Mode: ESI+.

Spectrum(title="S1", precursor=289.1184, charge_state="1+", mass_to_charge=np.array([152.071, 213.128, 229.123, 231.138, 243.114, 251.115, 261.124, 271.108, 271.169, 289.118]), height=np.array([8, 5, 5, 5, 17, 5, 7, 29, 6, 100]), assignment=["C8H10NO2+", "", "", "", "", "", "C14H17N2O3+ (loss of CO)", "C15H15N2O3+ (loss of H2O)", "", "C15H17N2O4+ (precursor)"])
Best ion formula, uncertain: C15H17N2O4+. Confidence 0.89. tR 7.5 min.
Chance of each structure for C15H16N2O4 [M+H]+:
Apaziquone, Cn1c(C=CCO)c(CO)c2c1C(=O)C=C(N1CC1)C2=O 23%
none of these 77%

Spectrum(title="S2", precursor=676.2988, charge_state="1+", mass_to_charge=np.array([89.060, 106.065, 117.055, 129.091, 132.045, 141.091, 150.055, 224.092, 225.103, 317.150]), height=np.array([17, 98, 59, 100, 48, 22, 11, 12, 74, 15]), assignment=["", "C7H8N+", "C5H9O3+", "C7H13O2+", "C8H6NO+", "C8H13O2+", "C8H8NO2+", "", "C14H13N2O+", "C17H21N2O4+"])
C35H42N5O9+; most likely C35H38N4O9 as [M+NH4]+. No structure assigned. Confidence 0.82. tR 7.5 min.
Chance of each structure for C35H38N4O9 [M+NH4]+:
O=C(Nc1ccc(Cc2ccc(NC(=O)OCC(O)CO)cc2)cc1)Nc1ccc(Cc2ccc(NC(=O)OCC(O)CO)cc2)cc1 (in silico) 13%
none of these 87%

Spectrum(title="S3", precursor=454.2438, charge_state="1+", mass_to_charge=np.array([99.044, 341.175, 359.148, 359.186, 373.204, 387.183, 401.198, 405.146, 419.155, 419.214]), height=np.array([48, 60, 49, 52, 64, 65, 65, 49, 50, 100]), assignment=["C5H7O2+", "C21H25O4+", "", "C21H27O5+ (loss of C2H9NO3)", "", "", "", "", "", ""])
Ion formula C23H36NO8+; adduct and structure open. Confidence 0.99. tR 7.5 min.

Spectrum(title="S4", precursor=251.1644, mass_to_charge=np.array([107.086, 145.101, 149.096, 173.096, 191.070, 191.107, 205.159, 233.118, 233.154, 251.164]), height=np.array([24, 25, 26, 24, 68, 100, 24, 23, 71, 65]), assignment=["C8H11+", "C11H13+", "C10H13O+", "C12H13O+ (loss of C3H10O2)", "", "C12H15O2+ (loss of C3H8O)", "C14H21O+ (loss of CH2O2)", "", "C15H21O2+ (loss of H2O)", "C15H23O3+ (precursor)"])
C15H23O3+; most likely C15H22O3 as [M+H]+. No structure assigned. Confidence 0.85. tR 7.8 min.

Spectrum(title="S5", precursor=378.2125, charge_state="1+", mass_to_charge=np.array([111.044, 115.075, 129.055, 143.070, 161.081, 183.102, 201.112, 215.128, 343.155, 361.165]), height=np.array([69, 23, 38, 73, 66, 17, 34, 100, 20, 32]), assignment=["C6H7O2+", "C6H11O2+", "C6H9O3+", "C7H11O3+", "C7H13O4+", "C10H15O3+", "C10H17O4+", "C11H19O4+", "", ""])
Tentatively 9-[2-(5-carboxypentanoyloxy)ethoxy]-9-oxononanoic acid, O=C(O)CCCCCCCC(=O)OCCOC(=O)CCCCC(=O)O or a related isomer (C17H28O8, [M+NH4]+). Confidence 0.50. tR 7.9 min.

Spectrum(title="S6", precursor=406.2954, charge_state="1+", mass_to_charge=np.array([107.086, 311.164, 325.180, 343.191, 353.175, 371.186, 371.225, 389.158, 389.198, 406.296]), height=np.array([8, 8, 9, 11, 7, 19, 7, 7, 17, 100]), assignment=["C8H11+", "", "", "", "", "", "", "", "", "C24H40NO4+ (precursor)"])
Best ion formula, uncertain: C24H40NO4+. Confidence 0.84. tR 7.9 min.

Spectrum(title="S7", precursor=434.1583, charge_state="1+", mass_to_charge=np.array([81.070, 109.065, 111.044, 127.075, 137.060, 155.070, 363.144, 385.105, 399.121, 417.132]), height=np.array([14, 12, 20, 8, 47, 100, 12, 15, 8, 10]), assignment=["C6H9+", "C7H9O+", "C6H7O2+", "C7H11O2+", "C8H9O2+", "C8H11O3+", "C16H26ClNO6+•", "C18H22ClO7+ (loss of CH7NO)", "C19H24ClO7+ (loss of H2O + NH3)", "C19H26ClO8+ (loss of NH3)"])
C19H29ClNO8+; most likely C19H25ClO8 as [M+NH4]+. No structure assigned. Confidence 0.90. tR 7.9 min.

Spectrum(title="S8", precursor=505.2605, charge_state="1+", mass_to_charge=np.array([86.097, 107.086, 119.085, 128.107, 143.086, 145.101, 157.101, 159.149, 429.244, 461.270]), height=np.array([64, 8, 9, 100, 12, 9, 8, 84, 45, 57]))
By mass alone: 159.149 C8H19N2O+, 157.101 C12H13+, 145.101 C11H13+, 143.086 C11H11+, 128.107 C7H14NO+, 119.085 C9H11+, 107.086 C8H11+, 86.097 C5H12N+. Possible markers: 86.097 (leucine or isoleucine immonium). Ranked ion formulas (unconfirmed): C19H41N2O13+, score 0.10. tR 7.9 min.

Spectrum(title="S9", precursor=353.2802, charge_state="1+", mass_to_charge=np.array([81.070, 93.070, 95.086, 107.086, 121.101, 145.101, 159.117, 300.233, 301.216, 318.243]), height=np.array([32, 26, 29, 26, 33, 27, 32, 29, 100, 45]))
Losses from the precursor: H2O + NH3 to 318.243. By mass alone: 159.117 C12H15+, 145.101 C11H13+, 121.101 C9H13+, 107.086 C8H11+, 95.086 C7H11+, 93.070 C7H9+, 81.070 C6H9+. Ranked ion formulas (unconfirmed): C20H37N2O3+, score 0.50. tR 8.0 min.

Spectrum(title="S10", precursor=440.2280, charge_state="1+", mass_to_charge=np.array([181.123, 327.159, 345.170, 359.186, 373.165, 377.198, 391.177, 405.190, 422.254, 423.204]), height=np.array([69, 63, 74, 63, 72, 61, 76, 100, 51, 62]), assignment=["C11H17O2+", "C20H23O4+", "C20H25O5+ (loss of C2H9NO3)", "C21H27O5+ (loss of CH7NO3)", "C21H25O6+ (loss of CH9NO2)", "", "", "", "", ""])
C22H34NO8+; most likely C22H30O8 as [M+NH4]+. No structure assigned. Confidence 0.97. tR 8.0 min.

Spectrum(title="S11", precursor=285.2539, charge_state="1+", mass_to_charge=np.array([88.112, 151.076, 170.154, 179.070, 193.086, 198.149, 221.081, 225.111, 253.107, 285.254]), height=np.array([12, 10, 54, 41, 15, 100, 13, 39, 30, 19]), assignment=["C5H14N+", "C9H11O2+", "C10H20NO+", "", "", "C11H20NO2+ (loss of C5H13N)", "", "", "", "C16H33N2O2+ (precursor)"])
C16H33N2O2+; most likely C16H32N2O2 as [M+H]+. No structure assigned. Confidence 0.87. tR 8.0 min.

Spectrum(title="S12", precursor=394.2227, mass_to_charge=np.array([93.070, 94.065, 96.081, 313.180, 327.159, 331.191, 358.275, 359.186, 376.285, 377.197]), height=np.array([39, 82, 87, 36, 49, 35, 38, 81, 100, 65]), assignment=["C7H9+", "", "", "C20H25O3+ (loss of CH7NO3)", "C20H23O4+ (loss of CH9NO2)", "C20H27O4+ (loss of CH5NO2)", "", "C21H27O5+ (loss of H2O + NH3)", "", "C21H29O6+ (loss of NH3)"])
Ion formula C21H32NO6+; adduct and structure open. Confidence 0.99. tR 8.0 min.

Spectrum(title="S13", precursor=424.2847, charge_state="1+", mass_to_charge=np.array([105.070, 119.086, 158.097, 212.143, 214.159, 224.143, 389.198, 392.259, 407.212, 424.285]), height=np.array([8, 5, 21, 18, 11, 6, 7, 19, 5, 100]), assignment=["C8H9+", "C9H11+", "C11H12N+", "C15H18N+", "C15H20N+", "C16H18N+", "", "C26H34NO2+ (loss of CH4O)", "", "C27H38NO3+ (precursor)"])
Best ion formula, uncertain: C27H38NO3+. Confidence 0.88. tR 8.1 min.

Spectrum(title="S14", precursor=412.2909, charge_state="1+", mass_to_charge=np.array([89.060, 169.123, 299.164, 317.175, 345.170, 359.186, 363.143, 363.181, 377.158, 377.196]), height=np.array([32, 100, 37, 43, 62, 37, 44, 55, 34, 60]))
Best ion formula, uncertain: C19H42NO8+. Some main peaks are unassigned, so the spectrum may be mixed. tR 8.1 min.

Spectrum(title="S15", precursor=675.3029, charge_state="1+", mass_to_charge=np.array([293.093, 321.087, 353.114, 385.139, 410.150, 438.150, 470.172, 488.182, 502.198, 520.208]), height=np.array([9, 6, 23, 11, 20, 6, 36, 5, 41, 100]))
Ranked ion formulas (unconfirmed): C36H43N4O9+, score 0.11. tR 8.2 min.

Spectrum(title="S16", precursor=426.3064, charge_state="1+", mass_to_charge=np.array([81.070, 89.060, 99.044, 121.101, 133.086, 139.112, 171.138, 183.138, 239.149, 377.159]), height=np.array([11, 29, 13, 18, 22, 77, 100, 10, 29, 9]), assignment=["C6H9+", "C4H9O2+", "C5H7O2+", "C9H13+", "C6H13O3+", "C9H15O+", "C10H19O2+", "C11H19O2+", "C10H23O6+", ""])
C20H44NO8+; most likely C20H40O8 as [M+NH4]+. No structure assigned. Confidence 0.89. tR 8.2 min.

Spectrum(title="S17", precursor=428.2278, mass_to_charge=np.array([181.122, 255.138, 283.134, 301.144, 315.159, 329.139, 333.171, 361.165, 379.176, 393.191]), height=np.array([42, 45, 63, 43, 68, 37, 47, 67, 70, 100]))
Losses from the precursor: H2O + NH3 to 393.191. Ranked ion formulas (unconfirmed): C21H34NO8+, score 0.80. If right, neutral C21H30O8, [M+NH4]+. If C21H34NO8+: fragments: 393.191 C21H29O7+, 379.176 C20H27O7+, 361.165 C20H25O6+, 333.171 C19H25O5+, 329.139 C19H21O5+, 315.159 C19H23O4+, 301.144 C18H21O4+, 283.134 C18H19O3+, 181.122 C11H17O2+. tR 8.2 min.

Spectrum(title="S18", precursor=291.1956, mass_to_charge=np.array([109.101, 111.081, 213.128, 217.123, 233.154, 241.123, 245.154, 273.149, 273.185, 291.195]), height=np.array([50, 76, 64, 45, 43, 58, 67, 100, 81, 91]), assignment=["C8H13+", "C7H11O+", "C15H17O+ (loss of C3H10O2)", "C14H17O2+ (loss of C4H10O)", "C15H21O2+ (loss of C3H6O)", "", "C16H21O2+ (loss of C2H6O)", "", "C18H25O2+ (loss of H2O)", "C18H27O3+ (precursor)"])
Ion formula C18H27O3+; adduct and structure open. Confidence 0.98. tR 8.3 min.

Spectrum(title="S19", precursor=396.2747, charge_state="1+", mass_to_charge=np.array([81.070, 91.054, 93.070, 117.070, 131.086, 145.101, 169.101, 183.138, 361.202, 379.175]), height=np.array([66, 71, 74, 76, 88, 71, 69, 73, 100, 86]), assignment=["C6H9+", "C7H7+", "C7H9+", "C9H9+", "C10H11+", "C11H13+", "C13H13+", "C11H19O2+", "", ""])
C22H38NO5+; most likely C22H34O5 as [M+NH4]+. No structure assigned. Confidence 0.90. tR 8.3 min.

Spectrum(title="S20", precursor=428.2648, charge_state="1+", mass_to_charge=np.array([83.049, 95.049, 95.086, 107.086, 109.065, 123.080, 125.060, 157.086, 165.091, 197.117]), height=np.array([24, 27, 17, 13, 24, 13, 14, 17, 100, 52]), assignment=["C5H7O+", "C6H7O+", "C7H11+", "C8H11+", "C7H9O+", "C8H11O+", "C7H9O2+", "C8H13O3+", "C10H13O2+", "C11H17O3+"])
C22H38NO7+; most likely C22H37NO7 as [M+H]+. No structure assigned. Confidence 0.89. tR 8.3 min.

Spectrum(title="S21", precursor=378.2042, charge_state="1+", mass_to_charge=np.array([107.086, 149.096, 187.112, 233.117, 235.169, 243.175, 271.170, 297.161, 325.156, 343.165]), height=np.array([31, 32, 40, 32, 31, 31, 32, 36, 75, 100]), assignment=["C8H11+", "C10H13O+", "C13H15O+", "", "C15H23O2+", "C17H23O+", "", "C17H26ClO2+ (loss of CH7NO3)", "C18H26ClO3+ (loss of 2 H2O + NH3)", ""])
Best ion formula, uncertain: C18H33ClNO5+. Confidence 0.76. tR 8.4 min.

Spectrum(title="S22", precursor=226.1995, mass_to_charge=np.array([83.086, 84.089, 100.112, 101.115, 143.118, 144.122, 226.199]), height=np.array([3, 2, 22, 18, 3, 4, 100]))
Best structure, with high confidence: Dicyclohexylurea, O=C(NC1CCCCC1)NC1CCCCC1 (C13H24N2O, [M+H]+). Class: Organic carbonic acids and derivatives. The selected precursor is its M+1 isotope peak. Confidence 0.91. tR 8.4 min.

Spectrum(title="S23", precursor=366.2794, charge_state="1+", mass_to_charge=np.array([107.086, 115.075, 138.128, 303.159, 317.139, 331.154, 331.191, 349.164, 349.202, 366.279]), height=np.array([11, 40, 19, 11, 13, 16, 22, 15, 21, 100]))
Best ion formula, uncertain: C25H36NO+. This scan alone may not settle the call. Some main peaks are unassigned, so the spectrum may be mixed. tR 8.5 min.

Spectrum(title="S24", precursor=426.3065, charge_state="1+", mass_to_charge=np.array([83.086, 89.060, 99.044, 111.081, 117.055, 133.086, 139.112, 143.107, 155.107, 171.138]), height=np.array([13, 9, 13, 12, 74, 10, 15, 17, 100, 19]), assignment=["C6H11+", "C4H9O2+", "C5H7O2+", "C7H11O+", "C5H9O3+", "C6H13O3+", "C9H15O+", "C8H15O2+", "C9H15O2+", "C10H19O2+"])
C20H44NO8+; most likely C20H40O8 as [M+NH4]+. No structure assigned. Confidence 0.89. tR 8.6 min.

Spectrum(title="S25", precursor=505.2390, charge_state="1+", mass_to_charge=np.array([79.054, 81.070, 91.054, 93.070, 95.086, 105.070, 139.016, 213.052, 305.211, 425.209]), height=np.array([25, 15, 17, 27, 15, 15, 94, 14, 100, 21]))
By mass alone: 105.070 C8H9+, 95.086 C7H11+, 93.070 C7H9+, 91.054 C7H7+, 81.070 C6H9+, 79.054 C6H7+. Possible markers: 91.054 (benzyl or tropylium). tR 8.6 min.

Spectrum(title="S26", precursor=466.2439, charge_state="1+", mass_to_charge=np.array([81.070, 105.070, 107.086, 137.060, 215.127, 381.167, 399.179, 417.188, 428.236, 430.236]), height=np.array([44, 43, 45, 68, 71, 41, 98, 45, 100, 97]), assignment=["C6H9+", "C8H9+", "C8H11+", "C8H9O2+", "C11H19O4+", "", "", "", "", ""])
Ion formula C24H36NO8+; adduct and structure open. This scan alone may not settle the call. Confidence 0.98. tR 8.7 min.

Spectrum(title="S27", precursor=456.1318, charge_state="1+", mass_to_charge=np.array([81.070, 105.070, 107.086, 109.065, 119.085, 133.101, 389.200, 407.163, 420.155, 456.132]), height=np.array([19, 20, 20, 19, 20, 24, 20, 17, 82, 100]), assignment=["C6H9+", "C8H9+", "C8H11+", "C7H9O+", "C9H11+", "C10H13+", "", "", "C20H28ClNNaO5+ (loss of HCl)", "C20H29Cl2NNaO5+ (precursor)"])
C20H29Cl2NNaO5+; most likely C20H29Cl2NO5 as [M+Na]+. No structure assigned. Confidence 0.79. tR 8.8 min.

Spectrum(title="S28", precursor=506.1708, charge_state="1+", mass_to_charge=np.array([105.070, 109.029, 133.065, 171.080, 231.102, 249.112, 417.146, 435.157, 453.125, 471.135]), height=np.array([39, 44, 58, 36, 33, 27, 28, 64, 24, 100]), assignment=["C8H9+", "C6H5O2+", "C9H9O+", "C12H11O+", "C14H15O3+", "C14H17O4+", "C20H29Cl2NO4+•", "C20H31Cl2NO5+•", "C23H27Cl2O5+ (loss of 2 H2O + NH3)", "C23H29Cl2O6+ (loss of H2O + NH3)"])
Best ion formula, uncertain: C23H34Cl2NO7+. Confidence 0.75. tR 8.8 min.

Spectrum(title="S29", precursor=321.1335, mass_to_charge=np.array([107.086, 135.081, 215.107, 225.091, 229.123, 243.102, 253.086, 271.097, 289.108, 289.144]), height=np.array([56, 56, 76, 95, 54, 72, 62, 75, 89, 100]), assignment=["C8H11+", "C9H11O+", "C14H15O2+", "C15H13O2+ (loss of C2H8O4)", "C15H17O2+ (loss of C2H4O4)", "C15H15O3+ (loss of C2H6O3)", "C16H13O3+ (loss of CH8O3)", "C16H15O4+ (loss of CH6O2)", "C16H17O5+ (loss of CH4O)", ""])
C17H21O6+; most likely C17H20O6 as [M+H]+. No structure assigned. Confidence 0.93. tR 8.8 min.

Spectrum(title="S30", precursor=389.2303, charge_state="1+", mass_to_charge=np.array([93.070, 105.070, 107.086, 119.086, 131.086, 157.101, 181.101, 223.148, 240.175, 389.231]), height=np.array([15, 15, 17, 16, 18, 17, 17, 16, 22, 100]), assignment=["C7H9+", "C8H9+", "C8H11+", "C9H11+", "C10H11+", "C12H13+", "C14H13+", "", "", "C21H34NaO5+ (precursor)"])
C21H34NaO5+; most likely C21H34O5 as [M+Na]+. No structure assigned. Confidence 0.76. tR 8.8 min.

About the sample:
Source given for the study: Ocean Environmental Samples
Mass spectrometer: Q Exactive
Method: Q Exactive
Study: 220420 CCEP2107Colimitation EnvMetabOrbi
Keywords: Ocean
MassIVE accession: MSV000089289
